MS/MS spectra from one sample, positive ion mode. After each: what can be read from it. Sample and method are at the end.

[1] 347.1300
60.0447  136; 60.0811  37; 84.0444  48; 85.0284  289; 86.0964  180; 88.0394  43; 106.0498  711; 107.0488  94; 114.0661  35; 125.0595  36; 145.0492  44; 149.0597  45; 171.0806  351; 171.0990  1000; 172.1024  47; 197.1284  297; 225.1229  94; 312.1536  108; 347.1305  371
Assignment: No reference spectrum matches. Formula: undetermined. Losses from the precursor: C6H8O6 to 171.0990. Low-mass fragments fit 106.0498 C3H8NO3+, 86.0964 C5H12N+, 85.0284 C4H5O2+, 60.0447 C2H6NO+. Eluted at 73 s.

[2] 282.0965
61.0400  701; 70.0289  98 C3H4NO+; 84.0445  180 C4H6NO+; 96.0442  236 C5H6NO+; 101.0231  179 C4H5O3+ from *C(=O)CCC(=O)O; 102.0548  137 C4H8NO2+; 107.0491  296 C7H7O+ hydroxybenzyl; 119.0492  102 C8H7O+; 120.0806  375 C8H10N+ phenylalanine immonium; 123.0439  99 C7H7O2+; 130.0498  818 C5H8NO3+; 136.0755  1000 C8H10NO+ tyrosine immonium; 147.0915  127; 148.0602  233 C5H10NO4+; 150.0773  361; 165.0545  367 C9H9O3+ from *C(Cc1ccc(O)cc1)C(=O)O; 166.0861  162 C9H12NO2+; 182.0809  165 C9H12NO3+ from *NC(Cc1ccc(O)cc1)C(=O)O; 200.0708  123 C12H10NO2+ (loss of CH6O4); 218.0811  388 C12H12NO3+ (loss of CH2O2 + H2O); 235.1077  158; 236.0919  174 C12H14NO4+ (loss of CH2O2); 238.0760  226; 240.0180  101; 241.0019  92; 258.0273  124; 264.0874  111 C13H14NO5+ (loss of H2O); 264.1227  94
Assignment: Likely O=C(O)CCC(=O)NC(Cc1ccc(O)cc1)C(=O)O (C13H15NO6, [M+H]+). Likely class: Carboxylic acids and derivatives. (p = 0.72). Eluted at 75 s.
Ranked candidates for C13H15NO6 [M+H]+: O=C(O)CCC(=O)NC(Cc1ccc(O)cc1)C(=O)O: 0.72 | none of these: 0.28

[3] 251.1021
61.0400  337; 81.0699  147 C6H9+; 84.0444  274 C4H6NO+; 85.0284  133 C4H5O2+; 86.0965  123; 87.0554  102 C3H7N2O+; 88.0392  161 C3H6NO2+; 91.0542  1000 C7H7+; 95.0855  391 C7H11+; 99.0805  172 C6H11O+; 105.0335  393 C7H5O+; 105.0699  99 C8H9+; 111.0438  261 C6H7O2+; 120.0807  265 C8H10N+; 123.0804  297 C8H11O+; 133.0610  304 C4H9N2O3+; 136.0758  99 C8H10NO+; 137.0595  308 C8H9O2+; 141.0903  170 C8H13O2+; 146.0964  124 C10H12N+; 177.0536  156 C10H9O3+ (loss of C2H6N2O); 188.1072  102; 191.1061  116; 197.0809  111 C10H13O4+ (loss of C2H2N2); 209.1169  582; 234.0765  469 C12H12NO4+ (loss of NH3); 234.1124  104; 251.1010  100 C12H15N2O4+ (precursor)
Assignment: [M+H]+ of C12H14N2O4; a weak lead is 4-amino-4-oxo-2-[(2-phenylacetyl)amino]butanoic acid, NC(=O)CC(NC(=O)Cc1ccccc1)C(=O)O or something close to it. Likely class: Carboxylic acids and derivatives. (p = 0.50). Eluted at 72 s.
Ranked candidates for C12H14N2O4 [M+H]+: 4-amino-4-oxo-2-[(2-phenylacetyl)amino]butanoic acid, NC(=O)CC(NC(=O)Cc1ccccc1)C(=O)O: 0.41 | 2-amino-4-oxo-4-[(2-phenylacetyl)amino]butanoic acid, NC(CC(=O)NC(=O)Cc1ccccc1)C(=O)O: 0.07 | none of these: 0.52

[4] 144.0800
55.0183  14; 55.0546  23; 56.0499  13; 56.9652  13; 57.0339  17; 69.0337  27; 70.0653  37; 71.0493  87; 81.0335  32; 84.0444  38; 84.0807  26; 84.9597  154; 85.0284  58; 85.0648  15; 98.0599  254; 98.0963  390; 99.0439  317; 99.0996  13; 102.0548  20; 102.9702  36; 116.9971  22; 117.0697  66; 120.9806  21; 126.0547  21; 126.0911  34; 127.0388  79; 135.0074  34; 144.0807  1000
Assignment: Best ion formula, uncertain: C10H10N+. This scan alone may not settle the call. Eluted at 72 s.

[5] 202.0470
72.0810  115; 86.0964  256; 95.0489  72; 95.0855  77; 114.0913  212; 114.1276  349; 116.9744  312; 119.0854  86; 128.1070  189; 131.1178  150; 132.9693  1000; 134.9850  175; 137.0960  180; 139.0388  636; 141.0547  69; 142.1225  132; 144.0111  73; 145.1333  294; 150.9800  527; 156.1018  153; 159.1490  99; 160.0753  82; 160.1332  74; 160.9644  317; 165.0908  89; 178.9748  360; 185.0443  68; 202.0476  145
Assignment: Best ion formula, uncertain: C9H9NNaO3+. This ion alone may not settle the call. Some main peaks are unassigned, so the spectrum may be mixed. Eluted at 75 s.

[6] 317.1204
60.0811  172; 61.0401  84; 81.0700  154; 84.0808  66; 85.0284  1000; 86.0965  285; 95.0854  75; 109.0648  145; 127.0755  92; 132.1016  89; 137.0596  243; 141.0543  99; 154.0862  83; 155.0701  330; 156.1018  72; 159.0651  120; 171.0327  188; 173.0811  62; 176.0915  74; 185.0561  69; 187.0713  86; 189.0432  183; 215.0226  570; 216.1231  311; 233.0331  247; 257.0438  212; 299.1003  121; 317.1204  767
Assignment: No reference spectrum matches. Formula: undetermined. Low-mass fragments fit 156.1018 C8H14NO2+, 155.0701 C8H11O3+, 154.0862 C8H12NO2+, 127.0755 C7H11O2+, 109.0648 C7H9O+, 95.0854 C7H11+, 86.0965 C5H12N+, 85.0284 C4H5O2+, 84.0808 C5H10N+, 81.0700 C6H9+, 60.0811 C3H10N+. Eluted at 72 s.

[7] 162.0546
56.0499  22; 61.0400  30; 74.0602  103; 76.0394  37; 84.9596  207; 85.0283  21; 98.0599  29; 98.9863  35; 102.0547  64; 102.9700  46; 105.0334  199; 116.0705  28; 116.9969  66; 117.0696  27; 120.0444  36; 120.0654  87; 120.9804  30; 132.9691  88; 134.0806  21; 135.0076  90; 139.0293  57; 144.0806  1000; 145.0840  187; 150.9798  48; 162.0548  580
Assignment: Composition C9H8NO2+; not identified further. This scan alone may not settle the call. Some main peaks are unassigned, so the spectrum may be mixed. Eluted at 71 s.

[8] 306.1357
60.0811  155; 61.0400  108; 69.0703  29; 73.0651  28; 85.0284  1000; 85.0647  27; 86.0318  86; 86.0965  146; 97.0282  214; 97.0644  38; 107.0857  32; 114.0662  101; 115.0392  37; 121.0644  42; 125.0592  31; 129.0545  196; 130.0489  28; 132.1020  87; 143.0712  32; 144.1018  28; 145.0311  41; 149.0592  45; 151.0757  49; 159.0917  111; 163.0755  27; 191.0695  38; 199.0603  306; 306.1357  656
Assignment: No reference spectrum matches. Tentative formulas, best first: C13H24NO5S+ (score 0.18, explains 78%). Low-mass fragments fit 159.0917 C10H11N2+, 132.1020 C6H14NO2+, 129.0545 C6H9O3+, 86.0965 C5H12N+, 85.0284 C4H5O2+, 60.0811 C3H10N+. Eluted at 75 s.

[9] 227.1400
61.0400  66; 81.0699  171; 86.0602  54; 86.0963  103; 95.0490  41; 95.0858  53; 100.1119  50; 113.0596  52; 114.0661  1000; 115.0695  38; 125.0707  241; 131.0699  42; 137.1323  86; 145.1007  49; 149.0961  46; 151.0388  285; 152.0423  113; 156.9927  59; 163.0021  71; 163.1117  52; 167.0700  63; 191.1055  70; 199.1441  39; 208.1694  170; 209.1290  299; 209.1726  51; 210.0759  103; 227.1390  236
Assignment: C11H19N2O3+; most likely C11H18N2O3 as [M+H]+. No structure assigned. Eluted at 74 s.

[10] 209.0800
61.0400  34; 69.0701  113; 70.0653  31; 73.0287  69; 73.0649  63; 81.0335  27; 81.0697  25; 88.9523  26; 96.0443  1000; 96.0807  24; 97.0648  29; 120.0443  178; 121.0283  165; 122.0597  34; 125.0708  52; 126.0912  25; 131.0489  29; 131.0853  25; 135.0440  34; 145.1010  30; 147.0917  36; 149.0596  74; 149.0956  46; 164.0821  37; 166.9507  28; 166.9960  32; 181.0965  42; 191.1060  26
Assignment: Best ion formula, uncertain: C11H13O4+. This scan alone may not settle the call. Some main peaks are unassigned, so the spectrum may be mixed. Eluted at 75 s.

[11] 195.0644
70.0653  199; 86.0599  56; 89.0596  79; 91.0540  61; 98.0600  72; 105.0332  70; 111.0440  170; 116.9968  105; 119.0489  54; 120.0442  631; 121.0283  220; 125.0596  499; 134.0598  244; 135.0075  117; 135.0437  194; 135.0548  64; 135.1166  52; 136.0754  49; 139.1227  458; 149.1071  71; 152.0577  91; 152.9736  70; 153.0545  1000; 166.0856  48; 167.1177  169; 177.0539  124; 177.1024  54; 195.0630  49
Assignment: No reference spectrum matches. Formula: undetermined. Losses from the precursor: H2O to 177.0539, C2H2O to 153.0545, C2H4O2 to 135.0437. Low-mass fragments fit 153.0545 C8H9O3+, 125.0596 C7H9O2+, 111.0440 C6H7O2+, 91.0540 C7H7+, 89.0596 C4H9O2+, 86.0599 C4H8NO+. Eluted at 71 s.

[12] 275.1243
61.0400  1000; 81.0701  25; 83.0856  42 C6H11+; 84.0445  48 C4H6NO+; 85.0284  59 C4H5O2+; 86.0965  24; 93.0699  23; 109.0648  73 C7H9O+; 111.0437  64 C6H7O2+; 111.0804  152 C7H11O+; 114.0659  45; 122.0269  21; 123.0803  21; 127.0754  25; 129.0658  57 C5H9N2O2+; 130.0500  100 C5H8NO3+; 133.1008  24; 137.0595  287 C8H9O2+; 147.0770  65 C5H11N2O3+; 151.0751  85 C9H11O2+; 155.0701  477 C8H11O3+; 169.0859  22; 179.0705  44 C10H11O3+ (loss of CH8N2O3); 197.0807  110 C10H13O4+ (loss of CH6N2O2); 215.0226  71; 215.0913  286 C10H15O5+ (loss of CH4N2O); 239.0908  26
Assignment: Best ion formula, uncertain: C11H19N2O6+. (p = 0.63). Eluted at 74 s.

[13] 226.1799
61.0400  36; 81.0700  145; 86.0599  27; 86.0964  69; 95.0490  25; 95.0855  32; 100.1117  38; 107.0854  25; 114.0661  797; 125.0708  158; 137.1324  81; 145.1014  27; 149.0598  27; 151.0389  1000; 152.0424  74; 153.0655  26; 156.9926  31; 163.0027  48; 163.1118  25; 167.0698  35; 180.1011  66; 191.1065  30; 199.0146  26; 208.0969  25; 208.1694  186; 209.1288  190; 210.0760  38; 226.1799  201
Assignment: Best ion formula, uncertain: C13H24NO2+. This spectrum alone may not be enough to confirm it. Eluted at 74 s.

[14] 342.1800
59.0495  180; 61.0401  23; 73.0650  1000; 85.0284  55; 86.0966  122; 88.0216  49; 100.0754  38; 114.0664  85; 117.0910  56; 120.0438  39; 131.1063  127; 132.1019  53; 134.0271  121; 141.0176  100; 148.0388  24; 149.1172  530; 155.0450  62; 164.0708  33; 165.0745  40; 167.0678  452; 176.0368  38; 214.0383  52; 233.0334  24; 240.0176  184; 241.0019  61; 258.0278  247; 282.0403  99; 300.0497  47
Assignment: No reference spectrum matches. Formula: undetermined. Low-mass fragments fit 155.0450 C6H7N2O3+, 149.1172 C7H17O3+, 132.1019 C6H14NO2+, 117.0910 C6H13O2+, 86.0966 C5H12N+, 85.0284 C4H5O2+, 73.0650 C4H9O+, 59.0495 C3H7O+. Eluted at 74 s.

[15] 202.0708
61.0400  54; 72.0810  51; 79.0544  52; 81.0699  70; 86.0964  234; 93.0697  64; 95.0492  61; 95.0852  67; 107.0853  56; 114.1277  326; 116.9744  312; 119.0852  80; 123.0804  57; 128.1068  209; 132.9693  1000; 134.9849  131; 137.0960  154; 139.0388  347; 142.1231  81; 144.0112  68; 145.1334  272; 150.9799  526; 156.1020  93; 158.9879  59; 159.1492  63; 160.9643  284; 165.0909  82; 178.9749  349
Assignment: Best ion formula, uncertain: C8H12NO5+. This ion alone may not settle the call. Some main peaks are unassigned, so the spectrum may be mixed. Eluted at 72 s.

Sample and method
Organism or sample type: Homo sapiens
Acquired on: Q Exactive
Preparation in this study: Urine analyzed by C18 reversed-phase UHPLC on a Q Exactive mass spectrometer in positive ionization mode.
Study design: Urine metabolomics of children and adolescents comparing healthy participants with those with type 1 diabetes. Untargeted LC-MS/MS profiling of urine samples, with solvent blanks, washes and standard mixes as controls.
Sample: method: C18 RP-UHPLC positive mode, Q Exactive; clinical group: type 1 diabetes; material: urine
Project: SEED Grants - - Urine
Accession: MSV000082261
